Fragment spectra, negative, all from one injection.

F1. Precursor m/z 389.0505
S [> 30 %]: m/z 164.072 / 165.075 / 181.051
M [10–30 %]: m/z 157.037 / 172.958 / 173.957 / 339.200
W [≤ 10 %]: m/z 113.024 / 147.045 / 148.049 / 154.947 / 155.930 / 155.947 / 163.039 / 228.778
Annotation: Tentative formulas, best first: C12H14N4O9P- (77% of fragment height). The first would be C12H15N4O9P as [M-H]-. If C12H14N4O9P-: main product ions: 164.072 C9H10NO2-, 157.037 C4H5N4O3-, 113.024 C5H5O3-.

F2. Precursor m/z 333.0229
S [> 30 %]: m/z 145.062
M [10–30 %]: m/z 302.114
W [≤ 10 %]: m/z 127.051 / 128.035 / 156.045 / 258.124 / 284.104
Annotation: By mass alone: 145.062 C5H9N2O3-, 127.051 C5H7N2O2-. Tentative formulas, best first: C11H13N2O6S2- (65% of fragment height).

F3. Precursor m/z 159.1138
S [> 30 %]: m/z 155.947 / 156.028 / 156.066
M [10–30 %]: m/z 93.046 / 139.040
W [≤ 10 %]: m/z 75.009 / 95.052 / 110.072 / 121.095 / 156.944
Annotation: Best ion formula, uncertain: C7H15N2O2-. Some main peaks are unassigned, so the spectrum may be mixed.

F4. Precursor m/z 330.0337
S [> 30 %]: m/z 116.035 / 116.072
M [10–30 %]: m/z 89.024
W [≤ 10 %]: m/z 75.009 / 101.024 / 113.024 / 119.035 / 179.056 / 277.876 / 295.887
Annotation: By mass alone: 116.072 C5H10NO2-, 116.035 C4H6NO3-, 89.024 C3H5O3-. Tentative formulas, best first: C7H13N3O10P- (87% of fragment height).

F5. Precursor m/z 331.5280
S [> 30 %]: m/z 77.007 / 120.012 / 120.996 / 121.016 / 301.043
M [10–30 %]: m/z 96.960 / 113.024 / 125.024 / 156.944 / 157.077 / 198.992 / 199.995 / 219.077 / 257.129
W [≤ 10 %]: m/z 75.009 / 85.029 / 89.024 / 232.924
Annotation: By mass alone: 113.024 C5H5O3-, 89.024 C3H5O3-, 85.029 C4H5O2-, 75.009 C2H3O3-.

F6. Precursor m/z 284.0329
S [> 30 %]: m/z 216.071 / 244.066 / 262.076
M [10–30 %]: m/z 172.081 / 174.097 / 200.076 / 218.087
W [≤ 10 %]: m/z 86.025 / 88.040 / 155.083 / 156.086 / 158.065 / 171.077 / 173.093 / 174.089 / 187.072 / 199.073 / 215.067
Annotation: By mass alone: 88.040 C3H6NO2-.

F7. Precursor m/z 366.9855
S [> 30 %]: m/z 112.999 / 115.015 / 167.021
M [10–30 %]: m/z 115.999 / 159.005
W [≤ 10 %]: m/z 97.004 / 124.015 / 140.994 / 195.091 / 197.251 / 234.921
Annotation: Tentative formulas, best first: C8H9N4O9P2- (95% of fragment height).

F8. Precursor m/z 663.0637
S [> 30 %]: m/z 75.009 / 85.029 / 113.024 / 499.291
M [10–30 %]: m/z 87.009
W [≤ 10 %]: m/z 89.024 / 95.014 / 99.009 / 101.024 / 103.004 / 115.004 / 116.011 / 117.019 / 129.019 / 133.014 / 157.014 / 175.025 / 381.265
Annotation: Tentative formulas, best first: C31H19O17- (86% of fragment height). The first would be C31H20O17 as [M-H]-. If C31H19O17-: fragment formulas: 129.019 C5H5O4-, 113.024 C5H5O3-, 95.014 C5H3O2-, 89.024 C3H5O3-, 87.009 C3H3O3-, 85.029 C4H5O2-, 75.009 C2H3O3-.
